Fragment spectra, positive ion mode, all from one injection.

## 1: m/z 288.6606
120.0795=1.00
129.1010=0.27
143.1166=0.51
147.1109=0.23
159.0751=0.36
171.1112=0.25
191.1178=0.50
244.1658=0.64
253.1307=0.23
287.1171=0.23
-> Not annotated. RT 80 s.

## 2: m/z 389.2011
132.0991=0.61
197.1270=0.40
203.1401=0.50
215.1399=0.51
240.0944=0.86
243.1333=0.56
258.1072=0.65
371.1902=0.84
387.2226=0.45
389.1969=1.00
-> Mass differences fit H2O to 371.1902. RT 81 s.

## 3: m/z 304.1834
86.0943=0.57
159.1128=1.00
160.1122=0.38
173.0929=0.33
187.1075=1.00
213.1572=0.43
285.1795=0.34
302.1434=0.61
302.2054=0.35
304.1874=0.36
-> No annotation. RT 82 s.

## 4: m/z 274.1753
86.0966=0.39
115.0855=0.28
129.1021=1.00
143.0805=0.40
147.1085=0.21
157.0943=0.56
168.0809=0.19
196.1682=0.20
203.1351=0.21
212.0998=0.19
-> Best ion formula, uncertain: C12H24N3O4+. RT 83 s.

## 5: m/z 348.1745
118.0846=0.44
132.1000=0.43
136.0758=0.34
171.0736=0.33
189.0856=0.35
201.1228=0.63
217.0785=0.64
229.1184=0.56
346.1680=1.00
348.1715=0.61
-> Not annotated. RT 85 s.

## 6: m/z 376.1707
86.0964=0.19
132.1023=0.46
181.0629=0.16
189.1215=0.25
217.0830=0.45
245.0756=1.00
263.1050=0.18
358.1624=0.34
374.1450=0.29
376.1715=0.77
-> Best ion formula, uncertain: C15H26N3O8+. RT 86 s.

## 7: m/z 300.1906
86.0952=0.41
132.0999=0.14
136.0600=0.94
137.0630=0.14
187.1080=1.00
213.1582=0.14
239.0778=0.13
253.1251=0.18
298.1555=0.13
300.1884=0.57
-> Small ions: 86.0952 C5H12N+. Often a marker: 86.0952 (leucine or isoleucine immonium); isomers are possible. RT 86 s.

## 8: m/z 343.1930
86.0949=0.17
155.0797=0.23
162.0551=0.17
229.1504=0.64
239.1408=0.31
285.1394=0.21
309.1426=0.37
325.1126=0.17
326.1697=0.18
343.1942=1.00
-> Unknown. RT 89 s.

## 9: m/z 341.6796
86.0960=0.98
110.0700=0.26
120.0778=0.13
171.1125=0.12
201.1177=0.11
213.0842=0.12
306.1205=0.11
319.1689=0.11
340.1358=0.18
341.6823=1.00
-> Small ions: 110.0700 C5H8N3+, 86.0960 C5H12N+. Often a marker: 110.0700 (histidine immonium); isomers are possible. RT 99 s.

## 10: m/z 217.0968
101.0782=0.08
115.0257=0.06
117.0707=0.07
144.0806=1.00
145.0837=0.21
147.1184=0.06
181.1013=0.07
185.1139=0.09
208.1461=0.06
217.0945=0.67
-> Ranked ion formulas (unconfirmed): C12H13N2O2+ (17% of fragment height). Small ions: 144.0806 C10H10N+. RT 100 s.

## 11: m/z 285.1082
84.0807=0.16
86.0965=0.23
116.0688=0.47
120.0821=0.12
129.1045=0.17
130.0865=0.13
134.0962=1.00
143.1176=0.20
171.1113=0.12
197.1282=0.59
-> Small ions: 143.1176 C7H15N2O+, 86.0965 C5H12N+, 84.0807 C5H10N+. Often a marker: 86.0965 (leucine or isoleucine immonium), 84.0807 (lysine or pipecolate immonium); isomers are possible. RT 102 s.

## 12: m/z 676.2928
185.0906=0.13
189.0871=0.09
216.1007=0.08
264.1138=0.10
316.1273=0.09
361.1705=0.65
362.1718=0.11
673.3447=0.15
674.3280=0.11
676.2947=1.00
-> Unassigned. RT 108 s.

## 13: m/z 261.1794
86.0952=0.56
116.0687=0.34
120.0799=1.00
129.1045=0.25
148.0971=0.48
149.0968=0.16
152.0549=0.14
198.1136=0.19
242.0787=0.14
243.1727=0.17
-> Unknown. RT 110 s.

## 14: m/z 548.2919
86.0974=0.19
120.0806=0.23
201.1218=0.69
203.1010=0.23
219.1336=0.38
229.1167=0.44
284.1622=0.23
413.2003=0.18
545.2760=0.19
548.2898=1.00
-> Small ions: 120.0806 C8H10N+. Often a marker: 120.0806 (phenylalanine immonium); isomers are possible. RT 115 s.

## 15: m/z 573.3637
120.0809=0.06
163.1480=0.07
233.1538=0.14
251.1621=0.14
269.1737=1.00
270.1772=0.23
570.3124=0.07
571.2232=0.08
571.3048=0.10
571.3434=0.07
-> Small ions: 163.1480 C12H19+, 120.0809 C8H10N+. RT 118 s.

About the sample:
Organism or sample type: Mus musculus
MS platform: maXis
Study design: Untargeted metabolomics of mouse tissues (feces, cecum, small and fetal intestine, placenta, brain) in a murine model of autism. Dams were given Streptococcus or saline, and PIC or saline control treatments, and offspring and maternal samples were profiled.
Material: feces
Treatment: control with PIC
Project: CalTech murine model autism study
